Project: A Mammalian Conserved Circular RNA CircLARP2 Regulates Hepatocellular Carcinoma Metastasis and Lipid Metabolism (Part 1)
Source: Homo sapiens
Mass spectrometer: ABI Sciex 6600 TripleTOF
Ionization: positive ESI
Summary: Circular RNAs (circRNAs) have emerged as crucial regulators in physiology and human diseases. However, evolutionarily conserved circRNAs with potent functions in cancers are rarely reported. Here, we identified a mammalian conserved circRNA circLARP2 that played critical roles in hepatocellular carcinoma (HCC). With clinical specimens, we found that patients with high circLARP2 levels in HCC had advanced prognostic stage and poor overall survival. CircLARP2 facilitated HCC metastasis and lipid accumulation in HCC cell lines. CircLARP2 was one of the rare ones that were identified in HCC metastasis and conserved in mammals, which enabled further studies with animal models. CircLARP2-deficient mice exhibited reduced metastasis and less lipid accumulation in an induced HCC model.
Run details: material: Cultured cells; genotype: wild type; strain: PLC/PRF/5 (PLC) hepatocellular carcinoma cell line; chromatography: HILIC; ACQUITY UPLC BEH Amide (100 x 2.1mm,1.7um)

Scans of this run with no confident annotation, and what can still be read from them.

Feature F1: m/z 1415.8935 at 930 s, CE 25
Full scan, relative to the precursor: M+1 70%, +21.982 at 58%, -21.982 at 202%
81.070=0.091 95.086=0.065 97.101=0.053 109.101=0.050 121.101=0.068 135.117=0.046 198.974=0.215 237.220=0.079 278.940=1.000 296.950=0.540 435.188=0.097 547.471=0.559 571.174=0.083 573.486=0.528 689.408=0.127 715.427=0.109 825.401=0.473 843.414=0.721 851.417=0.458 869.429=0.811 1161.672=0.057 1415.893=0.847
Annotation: Low-mass fragments fit 121.101 C9H13+, 95.086 C7H11+, 81.070 C6H9+. Formula: undetermined. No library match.

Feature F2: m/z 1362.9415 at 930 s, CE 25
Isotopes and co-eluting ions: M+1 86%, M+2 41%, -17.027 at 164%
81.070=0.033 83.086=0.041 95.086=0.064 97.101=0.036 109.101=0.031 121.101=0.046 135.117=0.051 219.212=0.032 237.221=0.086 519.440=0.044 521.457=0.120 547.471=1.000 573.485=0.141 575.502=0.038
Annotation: Low-mass fragments fit 135.117 C10H15+, 95.086 C7H11+. Formula: undetermined. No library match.

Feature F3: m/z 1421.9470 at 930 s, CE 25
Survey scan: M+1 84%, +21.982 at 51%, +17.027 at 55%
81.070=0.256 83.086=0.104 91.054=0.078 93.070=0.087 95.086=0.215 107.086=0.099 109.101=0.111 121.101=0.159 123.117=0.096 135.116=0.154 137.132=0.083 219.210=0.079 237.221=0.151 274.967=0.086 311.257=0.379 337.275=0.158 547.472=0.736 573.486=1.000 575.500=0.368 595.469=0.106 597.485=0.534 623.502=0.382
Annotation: Low-mass fragments fit 121.101 C9H13+, 95.086 C7H11+, 81.070 C6H9+. Formula: undetermined. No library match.

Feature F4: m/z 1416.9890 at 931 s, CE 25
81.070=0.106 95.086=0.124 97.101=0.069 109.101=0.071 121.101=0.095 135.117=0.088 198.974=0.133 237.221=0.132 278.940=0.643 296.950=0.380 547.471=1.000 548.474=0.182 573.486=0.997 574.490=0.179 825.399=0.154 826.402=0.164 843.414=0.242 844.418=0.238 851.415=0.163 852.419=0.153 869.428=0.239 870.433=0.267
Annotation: Low-mass fragments fit 121.101 C9H13+, 95.086 C7H11+, 81.070 C6H9+. Formula: undetermined. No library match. The spectrum may be mixed.

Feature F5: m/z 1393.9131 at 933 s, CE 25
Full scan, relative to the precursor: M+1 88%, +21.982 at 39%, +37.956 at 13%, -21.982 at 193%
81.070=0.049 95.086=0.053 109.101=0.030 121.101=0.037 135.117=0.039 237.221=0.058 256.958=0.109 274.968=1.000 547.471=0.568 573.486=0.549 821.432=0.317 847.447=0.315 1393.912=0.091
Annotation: A weak lead: CL 66:5, C75H136O17P2, [M+Na]+. Some main peaks are unassigned, so the spectrum may be mixed.

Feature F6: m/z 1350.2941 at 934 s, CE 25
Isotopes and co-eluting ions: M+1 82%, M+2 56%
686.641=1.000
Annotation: Best ion formula, uncertain: C86H170N2NaO6+. Another ion of the same compound would help confirm this. Some main peaks are unassigned, so the spectrum may be mixed.

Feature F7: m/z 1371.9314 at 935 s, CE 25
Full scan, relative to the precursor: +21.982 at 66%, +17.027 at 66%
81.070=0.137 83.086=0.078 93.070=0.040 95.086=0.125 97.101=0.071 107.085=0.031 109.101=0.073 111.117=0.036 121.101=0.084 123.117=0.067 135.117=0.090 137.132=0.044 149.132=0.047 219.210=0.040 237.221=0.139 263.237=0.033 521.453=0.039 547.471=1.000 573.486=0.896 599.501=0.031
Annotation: Best ion formula, uncertain: C75H137O17P2+. Another ion of the same compound would help confirm this. Some main peaks are unassigned, so the spectrum may be mixed.

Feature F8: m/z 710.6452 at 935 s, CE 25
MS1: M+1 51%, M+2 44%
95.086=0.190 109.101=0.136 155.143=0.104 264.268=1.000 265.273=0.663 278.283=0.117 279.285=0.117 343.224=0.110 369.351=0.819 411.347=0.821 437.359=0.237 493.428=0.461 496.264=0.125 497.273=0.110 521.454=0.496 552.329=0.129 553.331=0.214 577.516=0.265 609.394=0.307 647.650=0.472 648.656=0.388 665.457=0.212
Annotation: Low-mass fragments fit 155.143 C10H19O+, 109.101 C8H13+, 95.086 C7H11+. Formula: undetermined. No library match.
